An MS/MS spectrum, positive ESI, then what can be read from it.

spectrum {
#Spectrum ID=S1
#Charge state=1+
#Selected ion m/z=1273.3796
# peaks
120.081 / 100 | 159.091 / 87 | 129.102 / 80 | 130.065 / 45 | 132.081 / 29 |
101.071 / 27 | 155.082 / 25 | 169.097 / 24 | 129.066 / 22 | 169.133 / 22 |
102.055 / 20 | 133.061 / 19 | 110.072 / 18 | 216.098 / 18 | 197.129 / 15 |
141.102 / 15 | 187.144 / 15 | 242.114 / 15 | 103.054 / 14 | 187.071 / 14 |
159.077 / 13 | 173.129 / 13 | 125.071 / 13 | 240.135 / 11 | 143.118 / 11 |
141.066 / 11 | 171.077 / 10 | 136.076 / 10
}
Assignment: By mass alone: 173.129 C8H17N2O2+, 171.077 C7H11N2O3+, 169.097 C8H13N2O2+, 159.077 C6H11N2O3+, 155.082 C7H11N2O2+, 143.118 C7H15N2O+, 141.102 C7H13N2O+, 141.066 C6H9N2O2+, 136.076 C8H10NO+, 132.081 C9H10N+, 130.065 C9H8N+, 129.102 C6H13N2O+, 129.066 C5H9N2O2+, 125.071 C6H9N2O+, 120.081 C8H10N+, 110.072 C5H8N3+, 103.054 C8H7+, 102.055 C4H8NO2+, 101.071 C4H9N2O+. Possible markers: 130.065 (indole methylene), 120.081 (phenylalanine immonium), 110.072 (histidine immonium). Observed at 0.4 min.

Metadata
Sample origin: Rivularia sp.
Acquired on: Q Exactive HF
Material: cyanobacterial biofilm crude extract
Title: Native Metabolomics - Chymotrypsin Binding Validation Experiments
Keywords: Native Metabolomics, Protease Binder, Protein-Metabolite Interaction
MassIVE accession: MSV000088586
